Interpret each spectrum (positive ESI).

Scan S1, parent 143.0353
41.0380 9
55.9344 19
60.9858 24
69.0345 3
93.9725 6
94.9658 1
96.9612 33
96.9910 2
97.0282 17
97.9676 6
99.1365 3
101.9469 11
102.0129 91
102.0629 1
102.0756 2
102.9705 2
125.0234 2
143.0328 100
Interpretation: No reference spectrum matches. Formula: undetermined. Low-mass fragments fit 97.0282 C5H5O2+, 41.0380 C3H5+. Retention time: 41 s.

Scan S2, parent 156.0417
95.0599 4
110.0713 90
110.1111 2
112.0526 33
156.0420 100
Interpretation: Ion formula C3H11NO4P+; adduct and structure open. A better scan would help confirm this. Retention time: 86 s.

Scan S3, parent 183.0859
41.0378 60 C3H5+
43.0174 100 C2H3O+
43.0534 26 C3H7+
45.0326 39 C2H5O+
51.0218 4
53.0380 41 C4H5+
55.0178 15 C3H3O+
55.0539 29 C4H7+
56.9648 6
57.0330 14 C3H5O+
60.0807 18
61.0283 15 C2H5O2+
69.0332 63 C4H5O+
71.0490 9 C4H7O+
71.0722 6
92.0486 6
108.0513 8
121.0610 5
Interpretation: [M+H]+ of C6H14O6; a weak lead is Mannitol, OCC(O)C(O)C(O)C(O)CO or something close to it. Retention time: 97 s.
Possible structures for C6H14O6 [M+H]+ (probability): Mannitol, OCC(O)C(O)C(O)C(O)CO 64%; 3-[(1S)-1,2-dihydroxyethoxy]butane-1,2,4-triol, OCC(O)OC(CO)C(O)CO 5%; 4-(hydroxymethoxy)pentane-1,2,3,5-tetrol, OCOC(CO)C(O)C(O)CO 4%; hexane-1,1,2,3,4,6-hexol, OCCC(O)C(O)C(O)C(O)O 4%; other 23%

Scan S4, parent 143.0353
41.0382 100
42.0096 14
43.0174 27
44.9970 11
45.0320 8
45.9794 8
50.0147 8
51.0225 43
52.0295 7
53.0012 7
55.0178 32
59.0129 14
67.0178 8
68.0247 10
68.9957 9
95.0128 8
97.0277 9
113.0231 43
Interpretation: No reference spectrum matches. Formula: undetermined. Low-mass fragments fit 113.0231 C5H5O3+, 95.0128 C5H3O2+, 67.0178 C4H3O+, 59.0129 C2H3O2+, 55.0178 C3H3O+, 51.0225 C4H3+, 43.0174 C2H3O+, 41.0382 C3H5+. Retention time: 122 s.

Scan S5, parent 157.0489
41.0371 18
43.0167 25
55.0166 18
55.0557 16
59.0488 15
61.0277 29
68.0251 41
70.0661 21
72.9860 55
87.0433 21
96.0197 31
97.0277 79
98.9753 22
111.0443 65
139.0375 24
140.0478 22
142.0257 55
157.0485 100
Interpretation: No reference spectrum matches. Formula: undetermined. Precursor loses H2O to 139.0375, CH2O2 to 111.0443, C2H4O2 to 97.0277. Low-mass fragments fit 111.0443 C6H7O2+, 97.0277 C5H5O2+, 87.0433 C4H7O2+, 61.0277 C2H5O2+, 59.0488 C3H7O+. Retention time: 133 s.

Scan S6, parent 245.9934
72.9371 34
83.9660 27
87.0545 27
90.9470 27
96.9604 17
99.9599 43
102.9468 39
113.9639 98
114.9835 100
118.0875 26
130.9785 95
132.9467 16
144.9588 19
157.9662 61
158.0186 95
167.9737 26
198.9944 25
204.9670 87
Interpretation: Reads as inorganic or metal-containing ion. Retention time: 153 s.

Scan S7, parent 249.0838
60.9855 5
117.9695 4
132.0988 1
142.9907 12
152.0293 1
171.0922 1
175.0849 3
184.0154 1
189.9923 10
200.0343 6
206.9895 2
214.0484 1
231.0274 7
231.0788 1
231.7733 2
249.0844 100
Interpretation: Ion formula C10H14N2NaO4+; adduct and structure open. This ion alone may not settle the call. Retention time: 154 s.

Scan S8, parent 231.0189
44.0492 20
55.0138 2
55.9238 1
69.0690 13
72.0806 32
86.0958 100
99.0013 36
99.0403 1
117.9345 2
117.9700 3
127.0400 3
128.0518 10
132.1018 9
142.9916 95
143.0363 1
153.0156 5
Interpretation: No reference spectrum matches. Formula: undetermined. Low-mass fragments fit 44.0492 C2H6N+. Retention time: 157 s.

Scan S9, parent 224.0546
43.0175 91 C2H3O+
84.9592 18
120.0433 32 C7H6NO+
121.0642 9 C8H9O+
136.0750 22 C8H10NO+
137.9617 7
138.0549 19 C7H8NO2+
141.9341 7
141.9579 11
146.0230 100
146.0584 4
162.0534 29
164.0330 38 C8H6NO3+
165.0542 54 C9H9O3+
188.0328 33 C10H6NO3+
189.0365 7
206.0451 14 C10H8NO4+
224.0529 9 C10H10NO5+ (precursor)
Interpretation: Tentatively 2-(2-carboxyacetamido)benzoic acid, O=C(O)CC(=O)Nc1ccccc1C(=O)O (C10H9NO5, [M+H]+). Retention time: 181 s.
Possible structures for C10H9NO5 [M+H]+ (probability): 2-(2-carboxyacetamido)benzoic acid, O=C(O)CC(=O)Nc1ccccc1C(=O)O 50%; other 50%

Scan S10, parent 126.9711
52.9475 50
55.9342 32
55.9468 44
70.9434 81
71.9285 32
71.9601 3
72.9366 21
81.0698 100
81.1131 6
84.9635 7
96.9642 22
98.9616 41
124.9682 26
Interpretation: Reads as inorganic or metal-containing ion. Retention time: 190 s.

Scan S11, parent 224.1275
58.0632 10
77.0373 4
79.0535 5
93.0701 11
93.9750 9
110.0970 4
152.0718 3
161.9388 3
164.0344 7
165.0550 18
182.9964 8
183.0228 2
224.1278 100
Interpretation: Best ion formula, uncertain: C12H18NO3+. Retention time: 190 s.

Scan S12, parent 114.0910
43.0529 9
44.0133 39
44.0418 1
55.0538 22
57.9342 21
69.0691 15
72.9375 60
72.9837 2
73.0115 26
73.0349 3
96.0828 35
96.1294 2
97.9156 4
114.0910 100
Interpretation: C6H12NO+; most likely C6H11NO as [M+H]+. No structure assigned. Retention time: 199 s.

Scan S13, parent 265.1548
72.0807 100 C4H10N+
90.0742 5
145.0394 14 C8H5N2O+
149.0973 12
233.0770 9
265.1532 23 C14H21N2O3+ (precursor)
Interpretation: [M+H]+ of C14H20N2O3; a weak lead is Valylphenylalanine, CC(C)C(N)C(=O)NC(Cc1ccccc1)C(=O)O or something close to it. A better scan would help confirm this. Retention time: 207 s.
Possible structures for C14H20N2O3 [M+H]+ (probability): Valylphenylalanine, CC(C)C(N)C(=O)NC(Cc1ccccc1)C(=O)O 54%; other 46%

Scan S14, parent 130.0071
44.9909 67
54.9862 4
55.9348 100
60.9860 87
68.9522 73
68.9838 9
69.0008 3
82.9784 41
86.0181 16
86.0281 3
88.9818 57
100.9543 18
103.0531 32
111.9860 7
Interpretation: Reads as inorganic or metal-containing ion. Retention time: 230 s.

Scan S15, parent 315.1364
43.0165 33
44.9780 25
53.0376 25 C4H5+
55.0541 23 C4H7+
82.0525 19
94.0630 28
98.0222 27
99.0450 33
114.0374 91 C5H8NS+
122.0449 21 C3H8NO4+
127.0199 23
127.0313 41 C5H7N2S+
128.0523 98 C6H10NS+
139.1226 100 C8H15N2+
156.1026 36
160.0407 27
181.0753 32 C12H9N2+
269.1310 56 C13H21N2O2S+
Interpretation: Likely Penicillin DF, CCCCCC(=O)NC1C(=O)N2C1SC(C)(C)C2C(=O)O or a close isomer (C14H22N2O4S, [M+H]+). Retention time: 233 s.
Possible structures for C14H22N2O4S [M+H]+ (probability): Penicillin DF, CCCCCC(=O)NC1C(=O)N2C1SC(C)(C)C2C(=O)O 71%; other 29%

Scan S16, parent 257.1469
43.0173 6 C2H3O+
113.9625 2
130.0656 5 C9H8N+
134.1222 2
137.1064 5 C8H13N2+
140.0684 100 C5H11NNaO2+
140.1328 2
140.9403 3
164.9304 12
183.0275 2
239.9746 6
241.2902 1
257.1473 35 C10H22N2NaO4+ (precursor)
Interpretation: Best ion formula, uncertain: C10H22N2NaO4+. A better scan would help confirm this. Retention time: 241 s.

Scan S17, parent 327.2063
44.0489 28 C2H6N+
58.0648 55 C3H8N+
70.0647 100 C4H8N+
72.0802 47 C4H10N+
82.0645 32 C5H8N+
97.0760 25 C5H9N2+
107.0484 47 C7H7O+
108.0801 53 C7H10N+
111.0909 52 C6H11N2+
145.0640 32 C10H9O+
167.0846 29 C13H11+
173.0963 86 C12H13O+
187.1098 23
188.1194 52 C13H16O+•
213.0906 26 C14H13O2+
214.1214 58 C14H16NO+
228.1410 23
270.1480 30 C17H20NO2+
Interpretation: Tentatively CN1CC(Cc2ccc(O)cc2)N(C)CC1Cc1ccc(O)cc1 (C20H26N2O2, [M+H]+). A better scan would help confirm this. Retention time: 259 s.
Possible structures for C20H26N2O2 [M+H]+ (probability): CN1CC(Cc2ccc(O)cc2)N(C)CC1Cc1ccc(O)cc1 57%; other 43%

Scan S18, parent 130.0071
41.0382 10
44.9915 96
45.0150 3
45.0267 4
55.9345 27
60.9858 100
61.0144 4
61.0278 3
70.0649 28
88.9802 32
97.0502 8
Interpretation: Reads as inorganic or metal-containing ion. Retention time: 273 s.

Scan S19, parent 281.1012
55.0185 100 C3H3O+
55.0821 11
117.0704 32 C9H9+
130.0381 46
133.0710 33
137.0806 11
144.0584 36
144.0793 5
149.0593 62 C9H9O2+
163.0755 75 C10H11O2+
177.0901 46 C11H13O2+
178.0641 15
189.0535 42 C11H9O3+
192.0779 100 C11H12O3+•
199.0402 87
208.0307 22
215.0712 8
218.8940 8
Interpretation: Best ion formula, uncertain: C14H17O6+. Retention time: 285 s.

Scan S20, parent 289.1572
43.0534 100 C3H7+
44.0124 10 CH2NO+
54.0336 47 C3H4N+
55.9337 6
58.9949 9 C2H3S+
59.0597 41 C2H7N2+
60.0640 14
71.0864 11
75.0261 7 C3H7S+
85.0492 8
86.0054 11 C3H4NS+
95.0716 26
111.0905 8 C6H11N2+
113.0284 9
116.1066 15 C6H14NO+
128.0535 46 C6H10NS+
147.0415 11
174.0570 7 C7H12NO2S+
Interpretation: C13H25N2O3S+; most likely C13H24N2O3S as [M+H]+. No structure assigned. A better scan would help confirm this. Retention time: 326 s.

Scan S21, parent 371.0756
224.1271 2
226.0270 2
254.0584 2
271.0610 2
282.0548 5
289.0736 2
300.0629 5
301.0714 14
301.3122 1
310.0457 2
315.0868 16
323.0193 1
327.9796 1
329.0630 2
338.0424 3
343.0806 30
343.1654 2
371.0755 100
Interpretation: C19H15O8+; most likely C19H14O8 as [M+H]+. No structure assigned. Retention time: 344 s.

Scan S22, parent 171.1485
46.0642 33 C2H8N+
53.9385 15
55.0537 14 C4H7+
72.0444 20 C3H6NO+
72.0860 1
83.0854 19 C6H11+
86.0179 31
88.9524 9
88.9886 3
89.0710 74 C3H9N2O+
89.1060 2
94.9642 42
97.9597 5
99.9457 25
99.9876 3
130.0070 13
163.1853 5
171.1481 100 C9H19N2O+ (precursor)
Interpretation: Best ion formula, uncertain: C9H19N2O+. Retention time: 362 s.
Possible structures for C9H18N2O [M+H]+ (probability): 3-Cyclohexyl-1,1-dimethylurea, CN(C)C(=O)NC1CCCCC1 28%; other 72%

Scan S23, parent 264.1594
41.0376 29 C3H5+
43.0168 48 C2H3O+
53.0391 7 C4H5+
55.0164 12
55.0540 100 C4H7+
67.0532 9 C5H7+
68.0130 72 C3H2NO+
78.0337 12 C5H4N+
95.0356 22 C5H5NO+•
106.9531 21
131.0715 29
136.0363 13
140.0336 64 C6H6NO3+
148.0379 12
149.0461 19 C8H7NO2+•
154.0494 14 C7H8NO3+
163.0627 39 C9H9NO2+•
220.0842 18
Interpretation: C15H22NO3+; most likely C15H21NO3 as [M+H]+. No structure assigned. Retention time: 385 s.
Possible structures for C15H21NO3 [M+H]+ (probability): Pyridoxatin, C=CC1CC(C)CC(C)C1c1c(O)ccn(O)c1=O 38%; other 62%

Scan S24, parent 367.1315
63.0226 12 C5H3+
70.0653 12 C4H8N+
90.0551 31 C3H8NO2+
91.0548 12 C7H7+
160.0427 100 C6H10NO2S+
176.0695 15 C10H10NO2+
202.0332 5
203.0806 10 C11H11N2O2+
208.0998 14 C8H18NO3S+
217.0633 23
220.0434 13
221.0453 14
232.0625 8
271.0897 7 C15H15N2OS+
317.0938 15 C16H17N2O3S+
321.0396 16
331.1419 7
335.1023 5
Interpretation: Tentatively COC(=O)C(NC(=O)Cc1ccccc1)C1NC(C(=O)O)C(C)(C)S1 (C17H22N2O5S, [M+H]+). Retention time: 407 s.
Possible structures for C17H22N2O5S [M+H]+ (probability): COC(=O)C(NC(=O)Cc1ccccc1)C1NC(C(=O)O)C(C)(C)S1 60%; other 40%

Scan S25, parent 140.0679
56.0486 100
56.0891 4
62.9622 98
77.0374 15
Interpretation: Best ion formula, uncertain: C5H11NNaO2+. A better scan would help confirm this. Retention time: 418 s.

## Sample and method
Source: Aspergillus section Flavi
Instrument: Agilent Quadrupole Time-of-Flight LC/MS
Sample metadata: material: agar culture plugs; medium: Czapek yeast agar (CYA); extract: isopropanol:ethyl acetate (1:3) with 1% formic acid; time: 7 days
Dataset: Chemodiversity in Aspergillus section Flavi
